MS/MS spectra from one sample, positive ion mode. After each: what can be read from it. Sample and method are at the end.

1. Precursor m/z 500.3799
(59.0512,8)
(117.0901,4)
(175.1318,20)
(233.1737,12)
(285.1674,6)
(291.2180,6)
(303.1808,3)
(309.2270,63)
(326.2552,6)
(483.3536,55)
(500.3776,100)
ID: Tentatively PPG (8), CC(O)COC(C)COC(C)COC(C)COC(C)COC(C)COC(C)COC(C)CO or a related isomer (C24H50O9, [M+NH4]+). RT = 9.6 min.
Chance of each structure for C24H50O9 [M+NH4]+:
- PPG (8), CC(O)COC(C)COC(C)COC(C)COC(C)COC(C)COC(C)COC(C)CO: 0.30
- OCCCOCCCOCCCOCCCOCCCOCCCOCCCOCCCO: 0.16
- not listed: 0.54
Peak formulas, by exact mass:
- 117.0901 = C6H13O2+
- 175.1318 = C9H19O3+
- 233.1737 = C12H25O4+
- 309.2270 = C15H33O6+
- 483.3536 = C24H51O9+ (loss of NH3)
- 500.3776 = C24H54NO9+ precursor

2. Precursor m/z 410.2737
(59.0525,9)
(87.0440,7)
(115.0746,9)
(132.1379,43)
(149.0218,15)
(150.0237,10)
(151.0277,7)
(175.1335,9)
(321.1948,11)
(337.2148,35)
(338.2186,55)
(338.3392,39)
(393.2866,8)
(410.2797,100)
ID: Fragments with one fitting formula: 132.1379 C7H18NO+, 87.0440 C4H7O2+. No formula scored well. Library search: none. RT = 9.6 min

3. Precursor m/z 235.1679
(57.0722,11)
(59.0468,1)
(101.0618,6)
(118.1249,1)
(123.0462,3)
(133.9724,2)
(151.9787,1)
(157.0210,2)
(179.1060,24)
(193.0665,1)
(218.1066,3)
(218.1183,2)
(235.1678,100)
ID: Tentatively 3,5-Ditert-butyl-4-hydroxybenzaldehyde, CC(C)(C)c1cc(C=O)cc(C(C)(C)C)c1O or a related isomer (C15H22O2, [M+H]+). RT = 9.6 min

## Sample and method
Sample origin: Mus musculus
Material: lipid standards
Run type: standard
Method: QTOF positive mode
Project: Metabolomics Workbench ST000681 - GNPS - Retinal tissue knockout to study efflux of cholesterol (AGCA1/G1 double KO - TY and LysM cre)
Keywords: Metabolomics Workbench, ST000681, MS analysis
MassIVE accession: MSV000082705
